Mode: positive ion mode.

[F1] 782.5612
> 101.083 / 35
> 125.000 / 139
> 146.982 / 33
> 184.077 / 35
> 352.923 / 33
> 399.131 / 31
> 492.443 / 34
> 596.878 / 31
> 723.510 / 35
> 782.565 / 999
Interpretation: Probably PC 36:4, C44H80NO8P, as [M+H]+. Observed at 496 s.

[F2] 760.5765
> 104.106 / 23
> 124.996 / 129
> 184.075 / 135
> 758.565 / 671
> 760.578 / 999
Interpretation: Ion formula C42H83NO8P+; adduct and structure open. Observed at 505 s.

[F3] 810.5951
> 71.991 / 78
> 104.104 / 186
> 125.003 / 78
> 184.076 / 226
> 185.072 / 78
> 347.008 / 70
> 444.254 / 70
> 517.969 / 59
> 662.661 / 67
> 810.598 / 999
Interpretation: Ion formula C46H85NO8P+; adduct and structure open. Observed at 517 s.

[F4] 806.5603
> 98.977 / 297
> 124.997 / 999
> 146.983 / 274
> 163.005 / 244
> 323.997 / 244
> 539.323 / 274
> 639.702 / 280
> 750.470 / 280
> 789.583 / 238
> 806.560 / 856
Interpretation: Ion formula probably C46H81NO8P+. This scan alone may not settle the call. Observed at 524 s.

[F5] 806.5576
> 93.068 / 293
> 104.112 / 350
> 125.003 / 522
> 184.071 / 999 C5H15NO4P+
> 275.988 / 235 C8H7NO8P+
> 285.277 / 310 C18H37O2+
> 499.251 / 241
> 603.523 / 316
> 624.565 / 241 C42H74NO2+
> 749.493 / 327 C42H72NO8P+•
Interpretation: A weak lead: PC 38:6, C46H80NO8P, [M+H]+. This scan alone may not settle the call. Observed at 527 s.

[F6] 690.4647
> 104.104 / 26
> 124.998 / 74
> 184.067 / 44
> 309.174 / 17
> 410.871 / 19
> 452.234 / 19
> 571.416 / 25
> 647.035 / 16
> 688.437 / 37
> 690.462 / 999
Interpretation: Ion formula probably C36H69NO9P+. Observed at 530 s.

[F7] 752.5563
> 294.298 / 75
> 295.309 / 83
> 361.272 / 999 C23H37O3+
> 362.278 / 164
> 363.282 / 105
> 392.289 / 309 C20H43NO4P+
> 484.263 / 82
> 611.523 / 164
> 612.536 / 72
> 613.559 / 123
Interpretation: Ion formula probably C43H79NO7P+. Class: Glycerophospholipids. Observed at 533 s.

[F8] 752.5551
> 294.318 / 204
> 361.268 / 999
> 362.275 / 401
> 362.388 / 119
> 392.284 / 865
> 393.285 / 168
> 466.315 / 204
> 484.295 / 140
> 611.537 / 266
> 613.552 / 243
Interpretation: Ion formula C43H79NO7P+; adduct and structure open. Observed at 536 s.

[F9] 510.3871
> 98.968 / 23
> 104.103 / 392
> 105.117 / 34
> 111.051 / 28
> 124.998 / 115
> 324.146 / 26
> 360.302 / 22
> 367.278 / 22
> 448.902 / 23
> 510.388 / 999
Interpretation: Ion formula C26H57NO6P+; adduct and structure open. Observed at 548 s.

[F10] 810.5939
> 91.041 / 32
> 98.993 / 26
> 104.108 / 102
> 124.995 / 194
> 125.137 / 35
> 184.074 / 400 C12H10NO+
> 185.091 / 30
> 550.483 / 46
> 632.772 / 27
> 810.592 / 999 C46H85NO8P+ (precursor)
Interpretation: Ion C46H85NO8P+, likely [M+H]+ of C46H84NO8P; structure open. Class: Glycerophospholipids. Observed at 556 s.

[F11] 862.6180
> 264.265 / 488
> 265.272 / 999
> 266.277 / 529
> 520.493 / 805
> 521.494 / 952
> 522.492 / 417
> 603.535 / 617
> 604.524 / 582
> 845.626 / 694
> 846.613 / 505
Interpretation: Ion formula C46H88NO13+; adduct and structure open. This scan alone may not settle the call. Observed at 566 s.

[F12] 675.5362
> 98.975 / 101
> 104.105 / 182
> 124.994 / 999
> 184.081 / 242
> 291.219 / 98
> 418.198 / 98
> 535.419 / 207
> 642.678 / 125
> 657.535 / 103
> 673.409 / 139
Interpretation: Ion formula probably C37H76N2O6P+. Observed at 568 s.

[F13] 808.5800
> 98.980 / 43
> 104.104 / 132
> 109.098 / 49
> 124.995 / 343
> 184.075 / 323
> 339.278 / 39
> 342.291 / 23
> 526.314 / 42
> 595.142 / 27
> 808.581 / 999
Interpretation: Ion formula probably C44H84NNaO8P+. Another ion of the same compound would help confirm this. Observed at 572 s.

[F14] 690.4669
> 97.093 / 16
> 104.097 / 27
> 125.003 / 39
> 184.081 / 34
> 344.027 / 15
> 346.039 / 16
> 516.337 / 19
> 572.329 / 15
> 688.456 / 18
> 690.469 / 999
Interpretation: Ion formula probably C36H69NO9P+. This scan alone may not settle the call. Observed at 592 s.

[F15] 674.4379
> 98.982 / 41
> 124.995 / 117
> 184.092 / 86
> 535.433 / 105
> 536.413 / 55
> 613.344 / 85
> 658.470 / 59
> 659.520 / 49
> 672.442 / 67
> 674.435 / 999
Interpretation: Ion formula probably C35H65NO9P+. This scan alone may not settle the call. Observed at 599 s.

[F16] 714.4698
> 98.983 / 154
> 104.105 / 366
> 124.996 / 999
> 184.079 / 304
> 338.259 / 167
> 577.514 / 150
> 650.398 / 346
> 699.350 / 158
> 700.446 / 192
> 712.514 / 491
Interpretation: Ion formula probably C38H69NO9P+. This scan alone may not settle the call. Observed at 623 s.

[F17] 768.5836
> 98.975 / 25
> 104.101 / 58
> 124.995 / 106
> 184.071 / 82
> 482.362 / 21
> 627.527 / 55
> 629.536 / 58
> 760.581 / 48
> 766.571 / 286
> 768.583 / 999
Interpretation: Ion formula probably C44H83NO7P+. Observed at 641 s.

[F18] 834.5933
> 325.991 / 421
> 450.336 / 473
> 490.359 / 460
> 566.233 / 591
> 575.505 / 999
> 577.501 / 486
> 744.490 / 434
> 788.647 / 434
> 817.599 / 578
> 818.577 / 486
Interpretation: Ion formula probably C48H85NO8P+. This scan alone may not settle the call. Observed at 643 s.

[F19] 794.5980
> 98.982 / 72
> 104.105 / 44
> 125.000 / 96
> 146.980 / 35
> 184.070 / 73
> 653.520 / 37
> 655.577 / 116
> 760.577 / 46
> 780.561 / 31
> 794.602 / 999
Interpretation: Ion formula probably C46H85NO7P+. This scan alone may not settle the call. Observed at 657 s.

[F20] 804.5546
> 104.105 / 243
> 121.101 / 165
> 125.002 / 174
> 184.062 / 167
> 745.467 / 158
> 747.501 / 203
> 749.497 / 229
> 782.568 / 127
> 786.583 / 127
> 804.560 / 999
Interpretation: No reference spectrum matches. No confident formula. Small ions: 121.101 C9H13+. Observed at 659 s.

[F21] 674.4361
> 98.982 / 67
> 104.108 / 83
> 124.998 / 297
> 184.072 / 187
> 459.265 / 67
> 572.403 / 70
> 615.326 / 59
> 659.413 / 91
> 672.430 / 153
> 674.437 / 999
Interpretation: Ion formula probably C35H65NO9P+. This scan alone may not settle the call. Observed at 671 s.

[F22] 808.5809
> 98.974 / 38
> 104.101 / 46
> 125.001 / 170
> 184.075 / 199 C12H10NO+
> 322.280 / 16
> 603.528 / 20 C39H71O4+
> 625.507 / 30
> 747.689 / 17
> 786.622 / 21
> 808.578 / 999 C46H83NO8P+ (precursor)
Interpretation: Probably PC 38:5, C46H82NO8P, as [M+H]+. Observed at 672 s.

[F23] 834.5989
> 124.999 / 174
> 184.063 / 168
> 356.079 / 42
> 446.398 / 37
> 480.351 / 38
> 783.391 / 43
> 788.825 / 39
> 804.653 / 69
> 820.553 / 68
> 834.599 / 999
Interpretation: Ion formula probably C48H85NO8P+. This scan alone may not settle the call. Observed at 679 s.

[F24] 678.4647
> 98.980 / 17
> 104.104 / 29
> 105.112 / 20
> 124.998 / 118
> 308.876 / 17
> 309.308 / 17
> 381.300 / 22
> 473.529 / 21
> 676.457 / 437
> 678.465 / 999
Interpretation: Ion formula probably C35H69NO9P+. This scan alone may not settle the call. Observed at 680 s.

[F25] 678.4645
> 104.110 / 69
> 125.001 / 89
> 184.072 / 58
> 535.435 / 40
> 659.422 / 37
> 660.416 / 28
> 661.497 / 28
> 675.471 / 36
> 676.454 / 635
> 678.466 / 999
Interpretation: Ion formula probably C35H69NO9P+. This scan alone may not settle the call. Observed at 683 s.

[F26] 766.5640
> 104.100 / 61
> 124.998 / 56
> 184.076 / 165 C12H10NO+
> 623.501 / 185
> 624.501 / 119
> 625.518 / 87 C41H69O4+
> 626.522 / 80 C37H73NO4P+
> 758.548 / 54
> 763.577 / 66
> 766.566 / 999
Interpretation: Ion formula probably C44H81NO7P+. This scan alone may not settle the call. Observed at 686 s.

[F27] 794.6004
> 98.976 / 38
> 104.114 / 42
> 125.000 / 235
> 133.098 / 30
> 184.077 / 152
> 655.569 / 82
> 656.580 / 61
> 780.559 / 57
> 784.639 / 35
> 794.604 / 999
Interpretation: Ion formula probably C46H85NO7P+. Observed at 690 s.

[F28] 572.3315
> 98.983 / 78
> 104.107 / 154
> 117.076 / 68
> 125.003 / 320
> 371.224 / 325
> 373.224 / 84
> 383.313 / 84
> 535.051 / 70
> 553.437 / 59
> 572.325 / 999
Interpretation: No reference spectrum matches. No confident formula. Small ions: 104.107 C5H14NO+. Observed at 691 s.

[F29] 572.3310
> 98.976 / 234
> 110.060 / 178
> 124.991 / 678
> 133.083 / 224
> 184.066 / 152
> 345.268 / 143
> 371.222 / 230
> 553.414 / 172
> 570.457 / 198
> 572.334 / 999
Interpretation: Ion formula probably C29H51NO8P+. This scan alone may not settle the call. Observed at 695 s.

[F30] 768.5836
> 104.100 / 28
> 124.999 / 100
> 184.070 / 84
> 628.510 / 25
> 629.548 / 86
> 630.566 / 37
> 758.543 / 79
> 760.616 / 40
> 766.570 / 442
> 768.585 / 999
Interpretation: Ion formula probably C44H83NO7P+. Observed at 702 s.

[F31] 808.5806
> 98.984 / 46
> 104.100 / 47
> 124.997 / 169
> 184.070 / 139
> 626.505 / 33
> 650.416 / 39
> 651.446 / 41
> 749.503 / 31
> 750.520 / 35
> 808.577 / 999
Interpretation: Ion formula probably C46H83NO8P+. Observed at 705 s.

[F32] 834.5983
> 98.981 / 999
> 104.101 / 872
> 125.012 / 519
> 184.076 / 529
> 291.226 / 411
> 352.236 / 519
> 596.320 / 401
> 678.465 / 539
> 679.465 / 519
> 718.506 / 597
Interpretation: Ion formula probably C48H85NO8P+. This scan alone may not settle the call. Observed at 710 s.

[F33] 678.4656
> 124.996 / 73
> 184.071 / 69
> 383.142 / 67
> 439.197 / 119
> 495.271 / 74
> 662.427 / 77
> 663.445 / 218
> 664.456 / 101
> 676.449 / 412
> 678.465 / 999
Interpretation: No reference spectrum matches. Candidate ion formulas, none certain: C42H64NO6+ (56% of fragment height). Observed at 713 s.

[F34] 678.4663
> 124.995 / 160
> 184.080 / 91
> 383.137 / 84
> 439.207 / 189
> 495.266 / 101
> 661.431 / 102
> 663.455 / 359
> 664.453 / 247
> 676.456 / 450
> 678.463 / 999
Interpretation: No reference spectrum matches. Candidate ion formulas, none certain: C42H64NO6+ (63% of fragment height). Observed at 715 s.

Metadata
Mass spectrometer: micrOTOF-Q II
This injection: run type: blank
Project: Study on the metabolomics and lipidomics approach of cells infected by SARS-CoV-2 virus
Tags: mass spectrometry, metabolomics, lipidomics, SARS-CoV-2
